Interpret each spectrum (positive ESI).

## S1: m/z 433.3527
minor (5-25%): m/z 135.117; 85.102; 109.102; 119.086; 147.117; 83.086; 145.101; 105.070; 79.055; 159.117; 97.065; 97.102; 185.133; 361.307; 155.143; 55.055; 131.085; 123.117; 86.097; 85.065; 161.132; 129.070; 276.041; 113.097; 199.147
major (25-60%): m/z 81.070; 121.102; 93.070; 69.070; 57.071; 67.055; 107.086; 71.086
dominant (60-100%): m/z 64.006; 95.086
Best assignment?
Low-mass fragments fit 161.132 C12H17+, 159.117 C12H15+, 155.143 C10H19O+, 147.117 C11H15+, 145.101 C11H13+, 135.117 C10H15+, 131.085 C10H11+, 129.070 C10H9+, 123.117 C9H15+, 119.086 C9H11+, 113.097 C7H13O+, 109.102 C8H13+, 107.086 C8H11+, 105.070 C8H9+, 97.102 C7H13+, 97.065 C6H9O+, 95.086 C7H11+, 93.070 C7H9+, 85.102 C6H13+, 85.065 C5H9O+, 83.086 C6H11+, 81.070 C6H9+, 79.055 C6H7+, 71.086 C5H11+, 69.070 C5H9+, 67.055 C5H7+, 57.071 C4H9+. Observed at 295 s.

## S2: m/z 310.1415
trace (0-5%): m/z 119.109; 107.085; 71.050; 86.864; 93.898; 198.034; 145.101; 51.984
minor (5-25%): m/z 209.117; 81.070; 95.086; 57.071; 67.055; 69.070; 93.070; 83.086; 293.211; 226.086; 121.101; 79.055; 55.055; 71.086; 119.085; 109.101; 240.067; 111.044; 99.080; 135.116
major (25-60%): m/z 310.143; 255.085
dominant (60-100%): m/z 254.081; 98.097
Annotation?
Low-mass fragments fit 119.085 C9H11+, 111.044 C6H7O2+, 109.101 C8H13+, 98.097 C6H12N+, 95.086 C7H11+, 93.070 C7H9+, 83.086 C6H11+, 81.070 C6H9+, 79.055 C6H7+, 71.086 C5H11+, 69.070 C5H9+, 67.055 C5H7+, 57.071 C4H9+, 55.055 C4H7+. Observed at 321 s.

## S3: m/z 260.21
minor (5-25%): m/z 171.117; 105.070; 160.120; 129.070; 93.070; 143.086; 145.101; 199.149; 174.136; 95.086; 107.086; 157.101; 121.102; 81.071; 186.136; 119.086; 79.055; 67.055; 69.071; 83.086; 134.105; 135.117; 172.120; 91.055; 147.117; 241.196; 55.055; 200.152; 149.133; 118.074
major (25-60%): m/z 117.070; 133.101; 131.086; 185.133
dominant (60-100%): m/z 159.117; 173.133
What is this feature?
The ion is C18H27O+. What was isolated is the M+1 isotope of that ion. Observed at 315 s.

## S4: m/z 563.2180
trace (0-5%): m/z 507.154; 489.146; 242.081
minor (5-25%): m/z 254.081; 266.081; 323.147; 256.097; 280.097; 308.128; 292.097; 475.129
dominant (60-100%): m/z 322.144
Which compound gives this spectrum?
Unknown. Observed at 308 s.

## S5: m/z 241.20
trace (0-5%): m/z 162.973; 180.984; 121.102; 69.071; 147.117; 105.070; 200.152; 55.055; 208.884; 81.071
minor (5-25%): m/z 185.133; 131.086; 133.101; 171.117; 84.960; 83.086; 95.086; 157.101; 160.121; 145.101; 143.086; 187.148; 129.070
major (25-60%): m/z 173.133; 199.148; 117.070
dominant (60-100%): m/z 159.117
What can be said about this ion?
Low-mass fragments fit 95.086 C7H11+, 83.086 C6H11+. Observed at 314 s.

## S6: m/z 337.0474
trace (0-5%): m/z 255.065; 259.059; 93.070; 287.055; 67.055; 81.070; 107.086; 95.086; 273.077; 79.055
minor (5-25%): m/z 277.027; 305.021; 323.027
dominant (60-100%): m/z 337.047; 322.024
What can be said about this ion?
No annotation. Observed at 311 s.

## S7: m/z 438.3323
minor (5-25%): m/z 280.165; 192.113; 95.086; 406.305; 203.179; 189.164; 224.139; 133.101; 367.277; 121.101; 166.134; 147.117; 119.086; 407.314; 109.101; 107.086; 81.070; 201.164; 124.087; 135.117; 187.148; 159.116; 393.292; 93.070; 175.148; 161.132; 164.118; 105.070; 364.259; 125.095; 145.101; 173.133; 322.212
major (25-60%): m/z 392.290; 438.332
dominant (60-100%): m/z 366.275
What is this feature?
Low-mass fragments fit 173.133 C13H17+, 166.134 C9H16N3+, 164.118 C9H14N3+, 161.132 C12H17+, 147.117 C11H15+, 145.101 C11H13+, 135.117 C10H15+, 133.101 C10H13+, 124.087 C6H10N3+, 119.086 C9H11+, 109.101 C8H13+, 107.086 C8H11+, 105.070 C8H9+, 95.086 C7H11+, 93.070 C7H9+, 81.070 C6H9+. Observed at 332 s.

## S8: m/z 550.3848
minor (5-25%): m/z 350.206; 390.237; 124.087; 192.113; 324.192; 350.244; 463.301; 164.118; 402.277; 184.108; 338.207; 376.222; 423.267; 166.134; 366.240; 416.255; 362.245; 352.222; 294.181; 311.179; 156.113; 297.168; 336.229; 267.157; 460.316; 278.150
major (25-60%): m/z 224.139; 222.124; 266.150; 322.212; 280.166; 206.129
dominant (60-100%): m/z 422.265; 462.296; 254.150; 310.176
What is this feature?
Low-mass fragments fit 166.134 C9H16N3+, 164.118 C9H14N3+, 156.113 C7H14N3O+, 124.087 C6H10N3+. Observed at 320 s.

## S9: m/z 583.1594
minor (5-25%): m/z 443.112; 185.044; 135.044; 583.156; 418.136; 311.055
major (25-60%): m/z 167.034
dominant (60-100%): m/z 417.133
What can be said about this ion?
No annotation. Observed at 335 s.

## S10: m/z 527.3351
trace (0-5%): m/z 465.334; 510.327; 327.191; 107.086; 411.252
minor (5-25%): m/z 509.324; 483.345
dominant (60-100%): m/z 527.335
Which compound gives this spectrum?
Low-mass fragments fit 107.086 C8H11+. Observed at 317 s.

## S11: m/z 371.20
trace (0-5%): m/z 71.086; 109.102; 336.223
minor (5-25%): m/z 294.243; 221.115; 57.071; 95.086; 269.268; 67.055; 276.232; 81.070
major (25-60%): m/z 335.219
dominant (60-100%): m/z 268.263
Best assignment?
Low-mass fragments fit 95.086 C7H11+, 81.070 C6H9+, 67.055 C5H7+. Observed at 307 s.

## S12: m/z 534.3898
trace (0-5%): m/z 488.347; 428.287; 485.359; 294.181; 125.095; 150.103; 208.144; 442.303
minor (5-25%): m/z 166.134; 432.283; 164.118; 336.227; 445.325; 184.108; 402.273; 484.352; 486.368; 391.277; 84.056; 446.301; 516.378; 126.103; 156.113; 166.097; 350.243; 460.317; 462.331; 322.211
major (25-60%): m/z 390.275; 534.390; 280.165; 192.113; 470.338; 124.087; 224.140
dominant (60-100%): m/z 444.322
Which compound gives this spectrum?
Low-mass fragments fit 166.134 C9H16N3+, 166.097 C8H12N3O+, 164.118 C9H14N3+, 156.113 C7H14N3O+, 126.103 C6H12N3+, 124.087 C6H10N3+, 84.056 C3H6N3+. Observed at 312 s.

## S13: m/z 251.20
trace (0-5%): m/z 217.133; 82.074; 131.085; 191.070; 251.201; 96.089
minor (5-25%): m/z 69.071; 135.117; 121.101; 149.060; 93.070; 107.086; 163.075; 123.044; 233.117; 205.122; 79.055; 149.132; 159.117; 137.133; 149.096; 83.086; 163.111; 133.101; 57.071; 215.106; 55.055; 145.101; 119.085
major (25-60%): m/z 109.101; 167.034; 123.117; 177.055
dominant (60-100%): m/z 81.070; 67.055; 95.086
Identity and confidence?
Low-mass fragments fit 149.132 C11H17+, 137.133 C10H17+, 135.117 C10H15+, 133.101 C10H13+, 123.117 C9H15+, 123.044 C7H7O2+, 119.085 C9H11+, 109.101 C8H13+, 107.086 C8H11+, 95.086 C7H11+, 93.070 C7H9+, 83.086 C6H11+, 81.070 C6H9+, 79.055 C6H7+, 69.071 C5H9+, 67.055 C5H7+, 57.071 C4H9+, 55.055 C4H7+. Observed at 297 s.

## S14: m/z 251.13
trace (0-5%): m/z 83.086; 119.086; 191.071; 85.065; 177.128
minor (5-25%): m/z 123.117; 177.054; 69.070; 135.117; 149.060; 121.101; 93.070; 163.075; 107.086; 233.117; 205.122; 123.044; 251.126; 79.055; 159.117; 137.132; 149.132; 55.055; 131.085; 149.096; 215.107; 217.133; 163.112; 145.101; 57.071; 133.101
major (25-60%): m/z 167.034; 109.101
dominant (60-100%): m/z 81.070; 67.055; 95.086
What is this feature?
Low-mass fragments fit 159.117 C12H15+, 149.132 C11H17+, 145.101 C11H13+, 137.132 C10H17+, 135.117 C10H15+, 133.101 C10H13+, 131.085 C10H11+, 123.117 C9H15+, 109.101 C8H13+, 107.086 C8H11+, 95.086 C7H11+, 93.070 C7H9+, 81.070 C6H9+, 79.055 C6H7+, 69.070 C5H9+, 67.055 C5H7+, 57.071 C4H9+, 55.055 C4H7+. Observed at 297 s.

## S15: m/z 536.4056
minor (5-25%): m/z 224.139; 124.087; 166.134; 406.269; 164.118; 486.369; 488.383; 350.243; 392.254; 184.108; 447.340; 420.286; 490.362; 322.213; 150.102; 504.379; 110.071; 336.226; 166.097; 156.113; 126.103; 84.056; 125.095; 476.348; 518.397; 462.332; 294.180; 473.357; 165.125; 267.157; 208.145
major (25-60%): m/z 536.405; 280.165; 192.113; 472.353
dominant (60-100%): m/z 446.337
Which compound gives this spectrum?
Low-mass fragments fit 166.134 C9H16N3+, 166.097 C8H12N3O+, 164.118 C9H14N3+, 156.113 C7H14N3O+, 126.103 C6H12N3+, 124.087 C6H10N3+, 110.071 C5H8N3+, 84.056 C3H6N3+. Observed at 331 s.

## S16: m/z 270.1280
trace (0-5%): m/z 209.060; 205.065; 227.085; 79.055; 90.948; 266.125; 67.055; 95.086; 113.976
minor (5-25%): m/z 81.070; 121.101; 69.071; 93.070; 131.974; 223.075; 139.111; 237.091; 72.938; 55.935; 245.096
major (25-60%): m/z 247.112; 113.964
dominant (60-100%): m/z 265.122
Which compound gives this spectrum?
Likely iron adduct ion: FeC13H26O2+. Observed at 287 s.

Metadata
Source: Euphorbiaceae
Mass spectrometer: Q-Exactive Plus
Preparation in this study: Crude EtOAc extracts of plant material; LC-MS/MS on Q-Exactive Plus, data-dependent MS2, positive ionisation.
Setting: New Caledonia
Extract: ethyl acetate
Method: Q-Exactive Plus, ddMS2, positive mode
Material: plant crude extract
Study: New Caledonian Euphorbiaceae part2
Repository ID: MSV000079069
